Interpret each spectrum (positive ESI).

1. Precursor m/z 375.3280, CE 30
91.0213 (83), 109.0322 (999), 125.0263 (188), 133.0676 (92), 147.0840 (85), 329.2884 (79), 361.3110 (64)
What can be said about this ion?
Best ion formula, uncertain: C21H44NO4+. The selected precursor is its M+1 isotope peak. Retention time: 18.4 min.

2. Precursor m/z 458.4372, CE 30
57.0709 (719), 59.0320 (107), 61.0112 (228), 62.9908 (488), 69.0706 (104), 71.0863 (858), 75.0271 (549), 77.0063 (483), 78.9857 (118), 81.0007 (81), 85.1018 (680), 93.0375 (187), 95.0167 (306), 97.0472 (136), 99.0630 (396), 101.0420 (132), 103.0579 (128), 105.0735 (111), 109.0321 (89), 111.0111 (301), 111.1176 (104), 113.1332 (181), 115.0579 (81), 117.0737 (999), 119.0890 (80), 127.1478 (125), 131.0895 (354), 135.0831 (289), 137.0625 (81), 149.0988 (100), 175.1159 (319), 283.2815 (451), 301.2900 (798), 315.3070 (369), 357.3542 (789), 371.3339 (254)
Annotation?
By mass alone: 113.1332 C8H17+, 111.1176 C8H15+, 85.1018 C6H13+, 71.0863 C5H11+, 69.0706 C5H9+. Formula: undetermined. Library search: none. Retention time: 18.4 min.

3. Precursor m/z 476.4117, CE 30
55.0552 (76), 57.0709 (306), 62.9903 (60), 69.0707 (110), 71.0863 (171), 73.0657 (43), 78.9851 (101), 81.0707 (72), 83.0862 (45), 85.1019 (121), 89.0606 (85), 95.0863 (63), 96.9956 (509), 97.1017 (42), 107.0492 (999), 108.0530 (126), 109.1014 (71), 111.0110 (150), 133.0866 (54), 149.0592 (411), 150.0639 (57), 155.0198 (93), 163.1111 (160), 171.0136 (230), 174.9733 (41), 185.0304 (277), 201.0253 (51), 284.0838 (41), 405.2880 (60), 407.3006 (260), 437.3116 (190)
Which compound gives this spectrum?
By mass alone: 133.0866 C6H13O3+, 109.1014 C8H13+, 95.0863 C7H11+, 89.0606 C4H9O2+, 85.1019 C6H13+, 81.0707 C6H9+, 71.0863 C5H11+, 69.0707 C5H9+. Formula: undetermined. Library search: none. Retention time: 18.4 min.

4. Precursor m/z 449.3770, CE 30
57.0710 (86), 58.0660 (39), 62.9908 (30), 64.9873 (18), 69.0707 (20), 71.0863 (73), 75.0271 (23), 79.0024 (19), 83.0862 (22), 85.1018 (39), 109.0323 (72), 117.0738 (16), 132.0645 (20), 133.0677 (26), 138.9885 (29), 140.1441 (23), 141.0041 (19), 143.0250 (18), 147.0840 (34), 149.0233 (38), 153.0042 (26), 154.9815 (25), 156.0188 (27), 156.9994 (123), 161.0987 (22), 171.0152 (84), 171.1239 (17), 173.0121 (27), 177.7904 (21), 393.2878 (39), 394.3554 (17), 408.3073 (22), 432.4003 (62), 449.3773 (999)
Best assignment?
By mass alone: 171.1239 C7H15N4O+, 140.1441 C9H18N+, 85.1018 C6H13+, 83.0862 C6H11+, 71.0863 C5H11+, 69.0707 C5H9+, 58.0660 C3H8N+. Formula: undetermined. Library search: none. Retention time: 18.4 min.

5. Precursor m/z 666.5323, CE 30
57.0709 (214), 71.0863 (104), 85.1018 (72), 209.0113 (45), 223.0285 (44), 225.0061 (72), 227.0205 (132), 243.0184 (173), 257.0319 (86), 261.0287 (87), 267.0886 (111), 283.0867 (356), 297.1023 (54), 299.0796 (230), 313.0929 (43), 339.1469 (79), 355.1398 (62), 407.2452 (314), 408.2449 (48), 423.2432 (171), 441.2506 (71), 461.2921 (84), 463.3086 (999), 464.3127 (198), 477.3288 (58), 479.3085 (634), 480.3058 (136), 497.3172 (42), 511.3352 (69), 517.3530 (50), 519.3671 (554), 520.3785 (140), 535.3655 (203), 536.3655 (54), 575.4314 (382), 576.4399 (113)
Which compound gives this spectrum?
By mass alone: 85.1018 C6H13+, 71.0863 C5H11+. Formula: undetermined. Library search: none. Retention time: 18.4 min.

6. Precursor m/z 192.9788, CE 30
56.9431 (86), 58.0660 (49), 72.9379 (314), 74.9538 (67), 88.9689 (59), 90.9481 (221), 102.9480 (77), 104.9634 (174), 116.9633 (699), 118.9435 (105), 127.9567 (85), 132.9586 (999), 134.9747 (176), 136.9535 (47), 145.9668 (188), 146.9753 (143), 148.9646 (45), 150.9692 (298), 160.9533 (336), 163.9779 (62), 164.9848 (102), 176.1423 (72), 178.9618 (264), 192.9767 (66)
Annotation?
Reads as inorganic or metal-containing ion. Retention time: 18.4 min.

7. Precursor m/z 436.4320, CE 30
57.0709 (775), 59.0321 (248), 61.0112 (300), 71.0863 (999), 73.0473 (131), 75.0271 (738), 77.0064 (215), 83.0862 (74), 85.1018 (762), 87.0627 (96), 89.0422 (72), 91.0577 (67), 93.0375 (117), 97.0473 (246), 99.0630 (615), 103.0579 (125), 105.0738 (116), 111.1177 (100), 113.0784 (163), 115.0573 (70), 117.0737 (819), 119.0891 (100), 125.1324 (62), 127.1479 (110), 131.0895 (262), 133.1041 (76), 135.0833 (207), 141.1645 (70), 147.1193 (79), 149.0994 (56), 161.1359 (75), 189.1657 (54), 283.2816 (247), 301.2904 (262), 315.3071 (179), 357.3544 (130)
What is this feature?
By mass alone: 141.1645 C10H21+, 127.1479 C9H19+, 125.1324 C9H17+, 111.1177 C8H15+, 85.1018 C6H13+, 83.0862 C6H11+, 71.0863 C5H11+. Formula: undetermined. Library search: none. Retention time: 18.4 min.

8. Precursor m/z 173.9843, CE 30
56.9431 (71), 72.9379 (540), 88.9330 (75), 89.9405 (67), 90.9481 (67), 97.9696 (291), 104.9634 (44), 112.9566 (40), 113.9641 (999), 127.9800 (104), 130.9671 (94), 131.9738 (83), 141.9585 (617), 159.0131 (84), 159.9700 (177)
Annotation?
Reads as inorganic or metal-containing ion. Retention time: 18.4 min.

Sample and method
Organism or sample type: Homo sapiens
Acquired on: Agilent 6545 QTOF
Preparation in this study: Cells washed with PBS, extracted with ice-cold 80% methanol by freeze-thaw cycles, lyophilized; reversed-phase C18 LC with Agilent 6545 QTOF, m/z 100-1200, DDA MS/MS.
Extract: 80% methanol
Material: breast cancer cells
Genotype: KDM2B knockdown (shKDM2B)
Strain: MDA-MB-231
This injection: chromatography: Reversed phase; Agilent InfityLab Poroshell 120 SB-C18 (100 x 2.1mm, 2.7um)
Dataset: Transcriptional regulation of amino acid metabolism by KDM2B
